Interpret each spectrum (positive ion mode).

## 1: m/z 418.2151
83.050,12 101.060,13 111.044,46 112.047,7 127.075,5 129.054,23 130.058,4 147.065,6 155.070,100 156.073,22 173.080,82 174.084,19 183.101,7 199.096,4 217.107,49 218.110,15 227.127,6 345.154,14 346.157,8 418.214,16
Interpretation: Ion formula probably C20H33O9+. The selected precursor is its M+1 isotope peak. Observed at 4.6 min.

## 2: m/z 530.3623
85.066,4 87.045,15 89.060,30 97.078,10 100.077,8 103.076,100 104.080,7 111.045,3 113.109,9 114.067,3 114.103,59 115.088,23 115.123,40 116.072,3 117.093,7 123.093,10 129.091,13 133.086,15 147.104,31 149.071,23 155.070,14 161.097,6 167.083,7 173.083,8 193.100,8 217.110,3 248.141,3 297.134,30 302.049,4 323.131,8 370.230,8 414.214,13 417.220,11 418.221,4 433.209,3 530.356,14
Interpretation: Low-mass fragments fit 129.091 C7H13O2+, 115.123 C6H15N2+, 114.103 C5H12N3+, 103.076 C5H11O2+, 89.060 C4H9O2+, 87.045 C4H7O2+. Commonly read as 89.060 (polyethylene glycol unit), though other structures fit. Observed at 4.6 min.

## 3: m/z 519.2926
85.077,37(C4H9N2+) 86.061,4 86.098,8 87.056,9(C3H7N2O+) 87.092,62(C4H11N2+) 88.076,14(C4H10NO+) 89.061,10 89.072,20 89.109,13 101.072,5 103.077,16 103.088,100 103.123,8(C5H15N2+) 104.071,7(C4H10NO2+) 104.092,5 111.045,8(C6H7O2+) 113.061,3 129.056,4 147.103,4 155.070,32 173.081,18(C8H13O4+) 217.107,11(C10H17O5+) 345.161,4 417.212,15(C20H33O9+) 418.223,5(C23H32NO6+) 433.205,15 434.216,4 475.211,4
Interpretation: Ion formula probably C24H43N2O10+. Another ion of the same compound would help confirm this. Observed at 4.7 min.

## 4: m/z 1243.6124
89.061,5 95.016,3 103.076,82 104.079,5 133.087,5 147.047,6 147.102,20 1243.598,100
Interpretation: Low-mass fragments fit 103.076 C5H11O2+, 89.061 C4H9O2+. Observed at 9.8 min.

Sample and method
Species: Homo sapiens
Instrument: Q Exactive
Study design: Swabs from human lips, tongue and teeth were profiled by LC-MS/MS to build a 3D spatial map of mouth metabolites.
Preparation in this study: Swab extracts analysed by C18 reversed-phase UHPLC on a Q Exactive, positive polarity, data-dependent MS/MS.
Material: mouth swab
Method: C18 RP-UHPLC, Q Exactive, positive mode
Study: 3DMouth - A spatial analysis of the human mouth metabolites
